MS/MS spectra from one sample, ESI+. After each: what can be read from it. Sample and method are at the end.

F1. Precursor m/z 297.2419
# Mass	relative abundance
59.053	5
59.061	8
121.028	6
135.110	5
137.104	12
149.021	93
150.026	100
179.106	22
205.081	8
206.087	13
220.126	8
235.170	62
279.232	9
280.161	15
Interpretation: Best ion formula, uncertain: C18H33O3+. Much of the strong signal is not assigned to this ion. Eluted at 92 s.

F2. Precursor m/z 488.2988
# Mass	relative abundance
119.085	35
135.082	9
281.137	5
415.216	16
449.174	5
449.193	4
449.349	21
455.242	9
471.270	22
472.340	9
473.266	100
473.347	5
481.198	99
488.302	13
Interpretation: Mass differences fit NH3 to 471.270. Low-mass fragments fit 119.085 C9H11+. Eluted at 76 s.

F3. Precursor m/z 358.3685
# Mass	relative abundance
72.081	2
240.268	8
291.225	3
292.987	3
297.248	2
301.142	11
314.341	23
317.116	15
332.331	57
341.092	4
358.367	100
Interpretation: Best ion formula, uncertain: C22H48NO2+. Eluted at 91 s.

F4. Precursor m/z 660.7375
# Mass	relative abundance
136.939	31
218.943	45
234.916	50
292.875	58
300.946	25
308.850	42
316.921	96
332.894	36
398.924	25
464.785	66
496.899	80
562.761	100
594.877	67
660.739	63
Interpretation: Likely inorganic or metal-containing ion. Eluted at 24 s.

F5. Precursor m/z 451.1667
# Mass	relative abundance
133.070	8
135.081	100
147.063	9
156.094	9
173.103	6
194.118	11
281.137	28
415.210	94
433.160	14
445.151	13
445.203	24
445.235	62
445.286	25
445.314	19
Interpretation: Low-mass fragments fit 173.103 C6H13N4O2+, 135.081 C9H11O+. Eluted at 33 s.

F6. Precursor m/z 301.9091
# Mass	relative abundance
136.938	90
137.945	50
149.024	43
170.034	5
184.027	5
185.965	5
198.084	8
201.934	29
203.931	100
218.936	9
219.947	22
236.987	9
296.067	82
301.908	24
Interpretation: Likely inorganic or metal-containing ion. Eluted at 23 s.

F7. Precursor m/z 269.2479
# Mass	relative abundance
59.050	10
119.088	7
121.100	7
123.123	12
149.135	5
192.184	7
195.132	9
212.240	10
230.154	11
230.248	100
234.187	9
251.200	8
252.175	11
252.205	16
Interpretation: Best ion formula, uncertain: C17H33O2+. Much of the strong signal is not assigned to this ion. Eluted at 69 s.

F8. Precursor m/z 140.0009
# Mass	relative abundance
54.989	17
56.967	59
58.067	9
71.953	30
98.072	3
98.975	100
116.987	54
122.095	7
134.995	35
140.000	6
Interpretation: Likely inorganic or metal-containing ion. Eluted at 6 s.

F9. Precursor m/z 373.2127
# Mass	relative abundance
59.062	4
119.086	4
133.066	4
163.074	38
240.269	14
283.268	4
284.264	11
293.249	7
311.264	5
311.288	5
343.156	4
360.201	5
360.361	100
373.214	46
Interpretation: Best ion formula, uncertain: C21H29N2O4+. Much of the strong signal is not assigned to this ion. Eluted at 103 s.

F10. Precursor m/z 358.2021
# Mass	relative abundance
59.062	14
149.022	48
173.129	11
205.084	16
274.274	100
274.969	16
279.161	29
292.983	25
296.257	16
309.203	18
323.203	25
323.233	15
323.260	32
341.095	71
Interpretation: Best ion formula, uncertain: C21H28NO4+. Much of the strong signal is not assigned to this ion. Eluted at 63 s.

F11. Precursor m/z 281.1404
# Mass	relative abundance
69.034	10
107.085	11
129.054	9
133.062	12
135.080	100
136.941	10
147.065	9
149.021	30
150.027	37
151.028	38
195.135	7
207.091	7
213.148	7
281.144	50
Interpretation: Low-mass fragments fit 107.085 C8H11+, 69.034 C4H5O+. Eluted at 31 s.

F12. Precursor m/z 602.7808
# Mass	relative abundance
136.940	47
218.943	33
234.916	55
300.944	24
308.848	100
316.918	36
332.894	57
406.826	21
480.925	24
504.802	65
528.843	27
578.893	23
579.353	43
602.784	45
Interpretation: Likely inorganic or metal-containing ion. Eluted at 27 s.

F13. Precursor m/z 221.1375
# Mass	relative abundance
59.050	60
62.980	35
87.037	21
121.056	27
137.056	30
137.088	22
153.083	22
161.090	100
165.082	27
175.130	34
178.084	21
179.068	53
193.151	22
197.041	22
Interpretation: Low-mass fragments fit 59.050 C3H7O+. Eluted at 13 s.

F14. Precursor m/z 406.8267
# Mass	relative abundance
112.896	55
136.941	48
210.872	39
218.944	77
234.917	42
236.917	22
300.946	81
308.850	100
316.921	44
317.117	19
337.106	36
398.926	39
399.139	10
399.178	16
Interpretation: Likely inorganic or metal-containing ion. Eluted at 26 s.

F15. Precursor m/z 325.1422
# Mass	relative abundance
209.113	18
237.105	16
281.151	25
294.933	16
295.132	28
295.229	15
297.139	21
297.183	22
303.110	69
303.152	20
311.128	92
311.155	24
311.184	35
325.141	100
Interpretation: Mass differences fit CH2O to 295.132, CO2 to 281.151. Eluted at 32 s.

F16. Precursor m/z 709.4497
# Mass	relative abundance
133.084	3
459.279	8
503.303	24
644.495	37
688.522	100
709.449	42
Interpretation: Best ion formula, uncertain: C34H70KO12+. Another ion of the same compound would help confirm this. Much of the strong signal is not assigned to this ion. Eluted at 84 s.

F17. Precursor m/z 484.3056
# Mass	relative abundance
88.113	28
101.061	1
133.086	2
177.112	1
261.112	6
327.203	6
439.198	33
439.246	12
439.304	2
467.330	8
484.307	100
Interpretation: Mass differences fit C2H7N to 439.246. Low-mass fragments fit 133.086 C6H13O3+, 88.113 C5H14N+. Eluted at 58 s.

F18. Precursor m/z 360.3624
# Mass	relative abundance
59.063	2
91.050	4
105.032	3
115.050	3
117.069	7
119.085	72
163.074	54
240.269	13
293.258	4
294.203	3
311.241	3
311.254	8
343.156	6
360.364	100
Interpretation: Fragment formulas: 240.269 C16H34N+, 119.085 C9H11+, 117.069 C9H9+. Best ion formula, uncertain: C25H46N+. Eluted at 103 s.

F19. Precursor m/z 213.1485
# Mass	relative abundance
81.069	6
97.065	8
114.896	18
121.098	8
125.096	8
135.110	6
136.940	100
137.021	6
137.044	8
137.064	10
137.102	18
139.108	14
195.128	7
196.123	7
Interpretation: Best ion formula, uncertain: C12H21O3+. Another ion of the same compound would help confirm this. Much of the strong signal is not assigned to this ion. Eluted at 31 s.

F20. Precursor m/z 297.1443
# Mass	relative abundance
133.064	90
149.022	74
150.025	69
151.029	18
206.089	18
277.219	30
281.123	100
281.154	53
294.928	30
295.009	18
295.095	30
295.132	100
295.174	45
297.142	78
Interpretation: Unknown. Eluted at 31 s.

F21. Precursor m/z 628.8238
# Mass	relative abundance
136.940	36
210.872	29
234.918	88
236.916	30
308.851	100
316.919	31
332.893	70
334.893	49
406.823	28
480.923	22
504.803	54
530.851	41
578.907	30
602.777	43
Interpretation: Likely inorganic or metal-containing ion. Eluted at 27 s.

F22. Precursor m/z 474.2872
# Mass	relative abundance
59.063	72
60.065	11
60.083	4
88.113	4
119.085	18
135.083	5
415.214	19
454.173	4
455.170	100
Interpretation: Mass differences fit C3H9N to 415.214. Low-mass fragments fit 119.085 C9H11+. Eluted at 34 s.

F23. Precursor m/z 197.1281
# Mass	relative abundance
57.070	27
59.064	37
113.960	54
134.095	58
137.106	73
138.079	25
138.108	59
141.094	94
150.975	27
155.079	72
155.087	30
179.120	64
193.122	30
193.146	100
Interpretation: Mass differences fit C2H4O2 to 137.106. Low-mass fragments fit 57.070 C4H9+. Eluted at 8 s.

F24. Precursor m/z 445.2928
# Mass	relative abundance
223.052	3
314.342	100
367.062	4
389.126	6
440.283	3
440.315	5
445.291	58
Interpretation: Best ion formula, uncertain: C22H46KO6+. Another ion of the same compound would help confirm this. Eluted at 100 s.

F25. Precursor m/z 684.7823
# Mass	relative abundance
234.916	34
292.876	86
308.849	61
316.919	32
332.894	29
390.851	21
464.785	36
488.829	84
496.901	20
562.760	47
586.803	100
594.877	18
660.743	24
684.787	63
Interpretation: Likely inorganic or metal-containing ion. Eluted at 24 s.

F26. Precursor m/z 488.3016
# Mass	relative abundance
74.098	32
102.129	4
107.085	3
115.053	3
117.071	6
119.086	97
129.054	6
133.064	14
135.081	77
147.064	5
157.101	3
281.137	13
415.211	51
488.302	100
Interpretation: Low-mass fragments fit 135.081 C9H11O+, 119.086 C9H11+. Eluted at 45 s.

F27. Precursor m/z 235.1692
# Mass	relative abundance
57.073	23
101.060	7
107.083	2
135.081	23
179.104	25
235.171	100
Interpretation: Low-mass fragments fit 135.081 C9H11O+, 101.060 C5H9O2+. Eluted at 92 s.

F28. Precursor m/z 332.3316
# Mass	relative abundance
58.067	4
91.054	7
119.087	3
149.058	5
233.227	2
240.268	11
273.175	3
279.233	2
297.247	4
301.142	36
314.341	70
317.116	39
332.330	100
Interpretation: Assigned ions: 240.268 C16H34N+, 91.054 C7H7+. Best ion formula, uncertain: C23H42N+. Much of the strong signal is not assigned to this ion. Eluted at 91 s.

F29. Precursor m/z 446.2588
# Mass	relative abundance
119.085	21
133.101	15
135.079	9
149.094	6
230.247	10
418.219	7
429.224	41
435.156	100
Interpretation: Low-mass fragments fit 133.101 C10H13+, 119.085 C9H11+. Eluted at 52 s.

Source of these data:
Source: Mus musculus
Sample metadata: genotype: ABCA1/ABCG1 double knockout, macrophage specific (LysM Cre); time: 1 year old; sex: female; material: retinal tissue; method: QTOF positive mode
Title: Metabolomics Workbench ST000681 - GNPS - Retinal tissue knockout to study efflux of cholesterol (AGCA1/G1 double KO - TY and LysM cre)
